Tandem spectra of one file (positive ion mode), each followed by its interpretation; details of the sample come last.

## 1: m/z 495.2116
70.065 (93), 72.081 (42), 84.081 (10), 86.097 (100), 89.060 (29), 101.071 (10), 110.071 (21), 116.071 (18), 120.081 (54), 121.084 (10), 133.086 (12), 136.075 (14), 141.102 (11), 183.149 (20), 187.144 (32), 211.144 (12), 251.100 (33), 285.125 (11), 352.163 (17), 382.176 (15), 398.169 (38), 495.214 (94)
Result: Small ions: 141.102 C7H13N2O+, 116.071 C5H10NO2+, 101.071 C4H9N2O+, 89.060 C4H9O2+, 86.097 C5H12N+, 84.081 C5H10N+, 72.081 C4H10N+, 70.065 C4H8N+. Possible markers: 89.060 (polyethylene glycol unit), 86.097 (leucine or isoleucine immonium), 70.065 (proline immonium). No formula scored well. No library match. Elutes at 2.6 min.

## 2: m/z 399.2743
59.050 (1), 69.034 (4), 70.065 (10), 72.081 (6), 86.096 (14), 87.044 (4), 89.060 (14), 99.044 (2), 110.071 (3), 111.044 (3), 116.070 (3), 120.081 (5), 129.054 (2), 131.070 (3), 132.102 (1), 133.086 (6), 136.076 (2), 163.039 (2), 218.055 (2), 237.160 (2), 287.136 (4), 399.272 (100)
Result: Small ions: 116.070 C5H10NO2+, 89.060 C4H9O2+, 87.044 C4H7O2+, 86.096 C5H12N+, 72.081 C4H10N+, 70.065 C4H8N+, 69.034 C4H5O+, 59.050 C3H7O+. Possible markers: 89.060 (polyethylene glycol unit), 86.096 (leucine or isoleucine immonium), 70.065 (proline immonium). No formula scored well. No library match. Elutes at 2.6 min.

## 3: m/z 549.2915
70.065 (65, C4H8N+), 72.081 (26, C4H10N+), 86.096 (70, C5H12N+), 100.076 (27, C5H10NO+), 104.053 (9), 110.071 (10, C5H8N3+), 116.071 (71, C5H10NO2+), 120.081 (61), 131.081 (10, C5H11N2O2+), 136.076 (9, C8H10NO+), 146.081 (100, C6H12NO3+), 147.085 (7), 156.077 (9, C6H10N3O2+), 159.076 (9, C6H11N2O3+), 159.092 (15, C10H11N2+), 187.108 (19, C8H15N2O3+), 201.123 (7, C9H17N2O3+), 259.165 (62, C12H23N2O4+), 260.168 (9), 263.139 (55, C14H19N2O3+), 264.142 (10), 287.160 (40, C13H23N2O5+)
Result: Likely formula C27H40N4O8 ([M+H]+, ion C27H41N4O8+). Elutes at 2.6 min.

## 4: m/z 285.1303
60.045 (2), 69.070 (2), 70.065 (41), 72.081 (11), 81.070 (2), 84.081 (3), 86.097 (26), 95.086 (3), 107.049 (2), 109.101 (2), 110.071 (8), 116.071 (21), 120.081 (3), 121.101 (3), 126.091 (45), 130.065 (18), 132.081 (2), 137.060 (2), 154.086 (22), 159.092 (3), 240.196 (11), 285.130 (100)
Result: Small ions: 159.092 C10H11N2+, 132.081 C9H10N+, 130.065 C9H8N+, 121.101 C9H13+, 116.071 C5H10NO2+, 110.071 C5H8N3+, 109.101 C8H13+, 95.086 C7H11+, 86.097 C5H12N+, 84.081 C5H10N+, 72.081 C4H10N+, 70.065 C4H8N+, 69.070 C5H9+, 60.045 C2H6NO+. Possible markers: 130.065 (indole methylene), 110.071 (histidine immonium), 86.097 (leucine or isoleucine immonium). Tentative formulas, best first: C10H17N6O4+ 0.17. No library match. Elutes at 2.6 min.

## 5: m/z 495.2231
70.065 (67, C4H8N+), 72.081 (37, C4H10N+), 84.045 (10, C4H6NO+), 86.097 (100, C5H12N+), 87.100 (7), 110.071 (16, C5H8N3+), 116.071 (19, C5H10NO2+), 120.081 (43), 129.102 (7, C6H13N2O+), 136.076 (19, C8H10NO+), 138.053 (16, C5H9NNaO2+), 183.149 (19, C10H19N2O+), 211.144 (10, C11H19N2O2+), 251.100 (49), 268.127 (9, C10H19N3NaO4+), 285.124 (19), 352.163 (23, C18H23N3NaO3+), 381.209 (8), 382.176 (37, C21H24N3O4+), 383.180 (8), 398.168 (48, C19H25N3NaO5+ loss of C5H7NO), 399.172 (13)
Result: Likely formula C24H32N4O6 ([M+Na]+, ion C24H32N4NaO6+). Elutes at 2.6 min.
Possible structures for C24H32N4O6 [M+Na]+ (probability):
- 0.12 CC(=O)NC(C)C(=O)N1CCCC1C(=O)NC(Cc1ccccc1)C(=O)N1CCCC1C(=O)O (in silico)
- 0.88 none of these

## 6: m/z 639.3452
70.065 (100, C4H8N+), 72.081 (27, C4H10N+), 74.060 (15, C3H8NO+), 84.045 (18, C4H6NO+), 84.081 (9, C5H10N+), 86.097 (98, C5H12N+), 87.055 (11, C3H7N2O+), 102.055 (17, C4H8NO2+), 104.053 (11), 110.071 (18, C5H8N3+), 116.071 (52, C5H10NO2+), 120.081 (36), 136.076 (25, C8H10NO+), 155.081 (9, C7H11N2O2+), 159.076 (23, C6H11N2O3+), 159.091 (15, C10H11N2+), 183.149 (26, C10H19N2O+), 211.144 (18, C11H19N2O2+), 229.154 (11, C11H21N2O3+), 244.165 (10, C11H22N3O3+), 263.139 (15), 288.118 (11)
Result: Likely formula C31H48N6O7 ([M+Na]+, ion C31H48N6NaO7+). Class: Polypeptides. This ion alone may not settle the call. Elutes at 2.7 min.

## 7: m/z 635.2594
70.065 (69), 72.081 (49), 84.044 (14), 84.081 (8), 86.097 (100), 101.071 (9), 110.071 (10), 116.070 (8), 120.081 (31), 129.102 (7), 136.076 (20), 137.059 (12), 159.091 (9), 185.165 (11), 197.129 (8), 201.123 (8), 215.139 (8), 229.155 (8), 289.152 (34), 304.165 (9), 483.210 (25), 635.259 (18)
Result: Small ions: 159.091 C10H11N2+, 116.070 C5H10NO2+, 101.071 C4H9N2O+, 86.097 C5H12N+, 84.081 C5H10N+, 84.044 C4H6NO+, 72.081 C4H10N+, 70.065 C4H8N+. Possible markers: 86.097 (leucine or isoleucine immonium), 70.065 (proline immonium). No formula scored well. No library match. Elutes at 2.7 min.

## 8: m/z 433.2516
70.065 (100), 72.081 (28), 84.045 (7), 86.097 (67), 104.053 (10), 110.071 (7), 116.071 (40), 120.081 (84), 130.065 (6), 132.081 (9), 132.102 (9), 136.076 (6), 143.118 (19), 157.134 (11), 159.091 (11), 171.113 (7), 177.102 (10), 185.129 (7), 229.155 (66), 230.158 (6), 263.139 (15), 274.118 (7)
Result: Small ions: 159.091 C10H11N2+, 157.134 C8H17N2O+, 136.076 C8H10NO+, 132.081 C9H10N+, 130.065 C9H8N+, 116.071 C5H10NO2+, 86.097 C5H12N+, 84.045 C4H6NO+, 72.081 C4H10N+, 70.065 C4H8N+. Possible markers: 86.097 (leucine or isoleucine immonium), 70.065 (proline immonium). Tentative formulas, best first: C24H37N2O3S+ 0.40. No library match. Elutes at 2.7 min.

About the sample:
Source: Mus musculus
Acquired on: Q Exactive
Run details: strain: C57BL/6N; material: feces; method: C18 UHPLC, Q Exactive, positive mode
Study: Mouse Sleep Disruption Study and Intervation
